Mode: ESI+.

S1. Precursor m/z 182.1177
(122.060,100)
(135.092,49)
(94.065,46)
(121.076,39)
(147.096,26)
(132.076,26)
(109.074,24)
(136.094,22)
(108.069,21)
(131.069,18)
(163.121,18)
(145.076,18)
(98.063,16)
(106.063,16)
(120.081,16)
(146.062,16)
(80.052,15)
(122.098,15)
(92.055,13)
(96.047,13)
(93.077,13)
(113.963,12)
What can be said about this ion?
Likely formula C10H15NO2 ([M+H]+, ion C10H16NO2+). Some main peaks are unassigned, so the spectrum may be mixed. RT 197 s.

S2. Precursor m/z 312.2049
(253.156,100) "C13H21N2O3+ loss of CH5N3"
(163.124,72) "C10H15N2+ loss of C4H11N3O3"
(217.134,44) "C13H17N2O+ loss of CH9N3O2"
(235.145,32) "C13H19N2O2+ loss of CH7N3O"
(312.204,23) "C14H26N5O3+ (precursor)"
(175.124,22) "C11H15N2+ loss of C3H11N3O3"
(260.140,18)
(205.136,17)
(162.115,14) "C10H14N2+•"
(222.173,13)
(254.158,10)
(189.138,10) "C12H17N2+ loss of C2H9N3O3"
(278.152,8)
(295.177,7) "C14H23N4O3+ loss of NH3"
(218.133,7)
(191.119,6) "C11H15N2O+ loss of C3H11N3O2"
(147.092,6) "C9H11N2+ loss of C5H15N3O3"
(164.125,6)
(277.167,6) "C14H21N4O2+ loss of H2O + NH3"
(161.108,5) "C10H13N2+ loss of C4H13N3O3"
(121.076,4) "C7H9N2+ loss of C7H17N3O3"
Best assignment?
Best ion formula, uncertain: C14H26N5O3+. (p = 0.59). RT 209 s.

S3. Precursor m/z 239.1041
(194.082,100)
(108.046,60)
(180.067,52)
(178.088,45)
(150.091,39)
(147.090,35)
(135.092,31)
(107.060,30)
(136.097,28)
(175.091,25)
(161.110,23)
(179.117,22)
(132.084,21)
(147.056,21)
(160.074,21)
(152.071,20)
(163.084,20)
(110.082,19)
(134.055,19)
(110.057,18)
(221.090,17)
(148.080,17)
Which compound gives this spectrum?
Best ion formula, uncertain: C11H15N2O4+. A better scan would help confirm this. RT 211 s.

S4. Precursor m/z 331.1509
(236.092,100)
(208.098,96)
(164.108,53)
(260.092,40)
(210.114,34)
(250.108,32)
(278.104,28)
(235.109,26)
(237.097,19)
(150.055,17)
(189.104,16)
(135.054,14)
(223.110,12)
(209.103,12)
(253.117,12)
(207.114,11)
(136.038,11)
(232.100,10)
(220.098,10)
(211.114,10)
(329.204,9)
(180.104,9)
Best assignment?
Low-mass fragments fit 164.108 C10H14NO+. Formula candidates: C14H23N2O7+ (score 0.14, explains 86%). RT 215 s.

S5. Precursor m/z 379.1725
(205.099,100) "C11H13N2O2+ loss of C5H10N4O3"
(362.145,98) "C16H20N5O5+ loss of NH3"
(303.099,65)
(264.145,42) "C12H18N5O2+ loss of C4H5NO3"
(163.049,40) "C8H7N2O2+"
(320.123,33) "C15H18N3O5+ loss of CH5N3"
(257.094,24) "C14H13N2O3+ loss of C2H10N4O2"
(206.096,22)
(189.103,21) "C11H13N2O+ loss of C5H10N4O4"
(318.154,19) "C15H20N5O3+ loss of CH3NO2"
(363.151,19)
(290.159,19) "C14H20N5O2+ loss of C2H3NO3"
(206.086,18)
(275.104,17)
(176.091,17)
(377.183,16)
(177.103,16) "C10H13N2O+"
(231.113,15) "C13H15N2O2+ loss of C3H8N4O3"
(247.115,15) "C7H15N6O4+ loss of C9H8O"
(261.053,14)
(145.076,13) "C9H9N2+"
(175.090,13)
What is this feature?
Likely formula C16H22N6O5 ([M+H]+, ion C16H23N6O5+). (p = 0.79). RT 204 s.

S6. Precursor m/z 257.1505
(175.123,100) "C11H15N2+ loss of CH6O4"
(149.108,97) "C9H13N2+ loss of C3H8O4"
(203.119,90) "C12H15N2O+ loss of 3 H2O"
(147.090,75)
(179.119,60) "C10H15N2O+ loss of C2H6O3"
(191.121,50)
(148.100,50) "C9H12N2+•"
(221.130,49) "C12H17N2O2+ loss of 2 H2O"
(161.107,49) "C10H13N2+ loss of C2H8O4"
(107.058,42)
(162.115,40) "C10H14N2+•"
(150.113,36)
(239.137,34) "C12H19N2O3+ loss of H2O"
(119.059,32) "C7H7N2+ loss of C5H14O4"
(133.074,32)
(163.039,31)
(167.120,31)
(163.122,31)
(121.073,31)
(145.076,30) "C9H9N2+ loss of C3H12O4"
(135.090,28)
(124.990,28)
Annotation?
Best ion formula, uncertain: C12H21N2O4+. This ion alone may not settle the call. (p = 0.72). RT 204 s.

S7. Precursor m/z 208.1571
(149.108,100) "C9H13N2+ loss of CH5N3"
(107.061,18) "C6H7N2+ loss of C4H11N3"
(150.111,15)
(108.069,15) "C6H8N2+•"
(133.077,14) "C8H9N2+ loss of C2H9N3"
(125.071,13)
(134.082,11)
(121.074,9)
(119.061,7) "C7H7N2+ loss of C3H11N3"
(176.096,6)
(192.069,6)
(150.090,6)
(189.105,5)
(205.138,5)
(137.074,5)
(93.060,5)
(145.072,5)
(106.068,5)
(135.053,5)
(191.120,4)
(147.091,4) "C9H11N2+ loss of CH7N3"
(86.061,4)
What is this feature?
Likely formula C10H17N5 ([M+H]+, ion C10H18N5+). (p = 0.86). RT 217 s.

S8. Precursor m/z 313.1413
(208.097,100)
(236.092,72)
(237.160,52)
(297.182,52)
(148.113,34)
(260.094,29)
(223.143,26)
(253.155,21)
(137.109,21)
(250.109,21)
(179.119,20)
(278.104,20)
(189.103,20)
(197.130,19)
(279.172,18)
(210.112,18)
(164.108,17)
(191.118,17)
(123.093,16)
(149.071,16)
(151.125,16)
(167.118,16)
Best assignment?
Losses from the precursor: H2O + NH3 to 278.104, C6H8O6 to 137.109. Low-mass fragments fit 164.108 C10H14NO+, 148.113 C10H14N+, 123.093 C7H11N2+. RT 214 s.

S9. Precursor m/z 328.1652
(144.080,100) "C10H10N+ loss of C8H12N2O3"
(145.082,13)
(143.070,12) "C7H11O3+ loss of C11H11N3"
(163.120,7)
(137.071,6) "C7H9N2O+ loss of C11H13NO2"
(238.108,5)
(236.087,4)
(123.057,4)
(165.142,4)
(117.071,4) "C9H9+"
(121.075,4)
(132.086,4)
(169.070,4)
Annotation?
Best ion formula, uncertain: C18H22N3O3+. (p = 0.53). RT 200 s.
Chance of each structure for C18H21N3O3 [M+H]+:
  0.10 COCCCNc1c(NCCc2c[nH]c3ccccc23)c(=O)c1=O
  0.90 none of these

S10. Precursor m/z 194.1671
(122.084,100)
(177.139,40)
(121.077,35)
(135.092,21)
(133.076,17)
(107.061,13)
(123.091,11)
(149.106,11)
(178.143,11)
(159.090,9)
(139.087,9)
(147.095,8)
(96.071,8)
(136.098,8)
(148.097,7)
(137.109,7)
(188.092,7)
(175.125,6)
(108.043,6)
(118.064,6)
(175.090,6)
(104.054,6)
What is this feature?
Not annotated. RT 224 s.

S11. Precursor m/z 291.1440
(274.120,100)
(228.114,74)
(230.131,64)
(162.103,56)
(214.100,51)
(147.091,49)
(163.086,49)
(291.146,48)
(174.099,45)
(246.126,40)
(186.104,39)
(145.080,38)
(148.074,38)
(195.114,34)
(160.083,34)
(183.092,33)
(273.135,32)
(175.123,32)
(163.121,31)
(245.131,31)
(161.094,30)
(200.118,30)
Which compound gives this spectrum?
Losses from the precursor: H2O to 273.135. Low-mass fragments fit 147.091 C9H11N2+. RT 218 s.

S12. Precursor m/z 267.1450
(136.113,100) "C9H14N+ loss of C3H5N3O3"
(180.102,82) "C10H14NO2+ loss of C2H5N3O"
(134.096,64) "C9H12N+ loss of C3H7N3O3"
(193.098,41) "C10H13N2O2+ loss of C2H6N2O"
(211.107,38) "C10H15N2O3+ loss of C2H4N2"
(94.066,35) "C6H8N+ loss of C6H11N3O3"
(122.059,34) "C7H8NO+ loss of C5H11N3O2"
(207.111,31)
(179.116,29)
(195.160,27) "C10H19N4+ loss of C2O3"
(151.087,23) "C8H11N2O+ loss of C4H8N2O2"
(108.045,23) "C6H6NO+ loss of C6H13N3O2"
(208.096,22) "C11H14NO3+ loss of CH5N3"
(164.108,21) "C10H14NO+ loss of C2H5N3O2"
(204.115,19)
(108.080,18) "C7H10N+ loss of C5H9N3O3"
(114.103,18) "C5H12N3+ loss of C7H7NO3"
(202.049,17)
(181.105,17)
(110.058,16) "C4H6N4+•"
(152.094,16) "C8H12N2O+•"
(161.108,15) "C10H13N2+ loss of C2H6N2O3"
Annotation?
Best ion formula, uncertain: C12H19N4O3+. A better scan would help confirm this. (p = 0.62). RT 197 s.

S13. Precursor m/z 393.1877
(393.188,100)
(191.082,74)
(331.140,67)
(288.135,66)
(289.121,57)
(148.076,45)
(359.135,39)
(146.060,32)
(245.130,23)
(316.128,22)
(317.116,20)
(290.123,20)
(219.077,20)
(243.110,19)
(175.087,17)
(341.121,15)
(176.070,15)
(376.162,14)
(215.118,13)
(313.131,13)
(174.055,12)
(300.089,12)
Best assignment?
Losses from the precursor: NH3 to 376.162. RT 201 s.

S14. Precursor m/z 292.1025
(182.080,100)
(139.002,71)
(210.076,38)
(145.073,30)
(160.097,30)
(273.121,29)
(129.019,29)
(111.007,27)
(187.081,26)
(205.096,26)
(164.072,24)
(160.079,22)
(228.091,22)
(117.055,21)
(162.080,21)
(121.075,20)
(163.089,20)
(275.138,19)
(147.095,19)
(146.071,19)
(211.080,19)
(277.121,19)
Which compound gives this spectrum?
Best ion formula, uncertain: C11H18NO8+. RT 197 s.

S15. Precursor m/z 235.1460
(147.045,100) "C9H7O2+ loss of C4H12N2"
(119.050,57) "C8H7O+ loss of C5H12N2O"
(148.049,12)
(91.055,8)
(120.053,6)
(235.146,5) "C13H19N2O2+ (precursor)"
What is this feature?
Best ion formula, uncertain: C13H19N2O2+. A better scan would help confirm this. (p = 0.53). RT 223 s.
Chance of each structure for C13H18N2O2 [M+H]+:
  0.20 Coumaroyl putrescin, NCCCCNC(=O)C=Cc1ccc(O)cc1
  0.80 none of these

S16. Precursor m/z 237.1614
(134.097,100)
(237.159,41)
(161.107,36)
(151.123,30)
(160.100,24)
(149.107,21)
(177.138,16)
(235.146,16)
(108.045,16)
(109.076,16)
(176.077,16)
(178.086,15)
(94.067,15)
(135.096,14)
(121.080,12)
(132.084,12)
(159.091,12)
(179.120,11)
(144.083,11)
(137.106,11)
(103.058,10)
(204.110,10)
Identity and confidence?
Low-mass fragments fit 161.107 C10H13N2+, 151.123 C9H15N2+, 149.107 C9H13N2+, 134.097 C9H12N+, 109.076 C6H9N2+. RT 219 s.

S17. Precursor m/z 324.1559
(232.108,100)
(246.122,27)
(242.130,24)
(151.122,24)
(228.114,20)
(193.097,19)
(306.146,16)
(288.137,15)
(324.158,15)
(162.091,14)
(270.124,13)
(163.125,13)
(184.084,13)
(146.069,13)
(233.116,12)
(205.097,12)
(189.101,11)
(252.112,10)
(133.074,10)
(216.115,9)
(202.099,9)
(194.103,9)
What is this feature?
Losses from the precursor: H2O to 306.146, 3 H2O to 270.124. Formula candidates: C15H22N3O5+ (score 0.77, explains 91%). The first would be C15H21N3O5 as [M+H]+. Assuming C15H22N3O5+: fragment formulas: 306.146 C15H20N3O4+, 270.124 C15H16N3O2+, 252.112 C15H14N3O+, 246.122 C13H16N3O2+, 242.130 C14H16N3O+, 233.116 C14H17O3+, 232.108 C12H14N3O2+, 228.114 C13H14N3O+, 205.097 C11H13N2O2+, 193.097 C10H13N2O2+, 189.101 C11H13N2O+, 162.091 C10H12NO+, 151.122 C9H15N2+. RT 206 s.

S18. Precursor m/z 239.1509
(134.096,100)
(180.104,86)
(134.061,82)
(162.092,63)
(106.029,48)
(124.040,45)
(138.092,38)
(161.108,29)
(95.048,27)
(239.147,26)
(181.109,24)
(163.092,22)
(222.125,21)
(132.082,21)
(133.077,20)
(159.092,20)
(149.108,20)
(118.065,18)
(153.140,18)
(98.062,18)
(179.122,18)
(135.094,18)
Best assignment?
Losses from the precursor: NH3 to 222.125. Low-mass fragments fit 134.096 C9H12N+, 118.065 C8H8N+. RT 222 s.

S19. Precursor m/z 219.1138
(146.060,100) "C9H8NO+ loss of C3H7NO"
(118.066,83) "C8H8N+ loss of C4H7NO2"
(117.057,63) "C8H7N+•"
(109.077,54) "C6H9N2+ loss of C6H6O2"
(173.107,38) "C11H13N2+ loss of CH2O2"
(108.070,28)
(147.067,26) "C9H9NO+•"
(148.076,24) "C9H10NO+ loss of C3H5NO"
(145.072,23)
(201.104,21)
(157.077,17) "C10H9N2+ loss of C2H6O2"
(159.093,16) "C10H11N2+ loss of C2H4O2"
(183.092,15) "C12H11N2+ loss of 2 H2O"
(130.065,15) "C9H8N+ loss of C3H7NO2"
(119.063,15)
(174.057,14)
(133.075,13) "C8H9N2+ loss of C4H6O2"
(106.066,12)
(174.112,12)
(91.053,12) "C7H7+ loss of C5H8N2O2"
(133.051,11)
(191.082,11) "C10H11N2O2+ loss of C2H4"
What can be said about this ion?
Likely formula C12H14N2O2 ([M+H]+, ion C12H15N2O2+). (p = 0.73). RT 199 s.

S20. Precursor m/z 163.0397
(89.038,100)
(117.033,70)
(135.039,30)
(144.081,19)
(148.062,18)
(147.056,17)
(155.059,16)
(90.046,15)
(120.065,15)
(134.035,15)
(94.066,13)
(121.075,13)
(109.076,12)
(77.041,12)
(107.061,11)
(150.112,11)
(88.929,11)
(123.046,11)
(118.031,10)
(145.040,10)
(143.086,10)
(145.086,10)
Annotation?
Ion formula C9H7O3+; adduct and structure open. Some main peaks are unassigned, so the spectrum may be mixed. RT 203 s.

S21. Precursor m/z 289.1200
(107.051,100)
(133.075,87) "C8H9N2+ loss of C7H8O4"
(225.102,61) "C14H13N2O+ loss of CH2O2 + H2O"
(175.093,51)
(146.065,44)
(159.093,41)
(171.090,37)
(165.106,36)
(217.097,34) "C12H13N2O2+ loss of C3H4O2"
(205.097,32) "C11H13N2O2+ loss of C4H4O2"
(119.059,32) "C7H7N2+ loss of C8H10O4"
(229.096,30) "C13H13N2O2+ loss of C2H4O2"
(184.097,30) "C9H14NO3+ loss of C6H3NO"
(187.087,29) "C11H11N2O+ loss of C4H6O3"
(231.126,29) "C14H17NO2+•"
(145.075,28) "C9H9N2+ loss of C6H8O4"
(233.131,27)
(120.068,27) "C7H8N2+•"
(148.077,27) "C9H10NO+ loss of C6H7NO3"
(134.059,26) "C8H8NO+ loss of C7H9NO3"
(136.072,26)
(228.102,26) "C14H14NO2+ loss of CH3NO2"
Identity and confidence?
Best ion formula, uncertain: C15H17N2O4+. A better scan would help confirm this. (p = 0.56). RT 213 s.
Chance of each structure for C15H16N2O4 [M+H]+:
  0.34 Apaziquone, Cn1c(C=CCO)c(CO)c2c1C(=O)C=C(N1CC1)C2=O
  0.66 none of these

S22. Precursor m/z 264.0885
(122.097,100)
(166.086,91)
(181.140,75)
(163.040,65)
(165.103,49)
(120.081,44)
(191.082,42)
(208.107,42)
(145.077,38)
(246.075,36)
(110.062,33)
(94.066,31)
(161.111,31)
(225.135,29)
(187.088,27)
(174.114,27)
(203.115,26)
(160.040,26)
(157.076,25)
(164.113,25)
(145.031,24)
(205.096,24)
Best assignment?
Best ion formula, uncertain: C13H14NO5+. A better scan would help confirm this. Some main peaks are unassigned, so the spectrum may be mixed. RT 211 s.

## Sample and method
Source: Solanum tuberosum
MS platform: maXis Impact
Method: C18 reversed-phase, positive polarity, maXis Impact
Flesh color: Red
Treatment: Chips
Material: potato tuber
Strain: All Red
Project: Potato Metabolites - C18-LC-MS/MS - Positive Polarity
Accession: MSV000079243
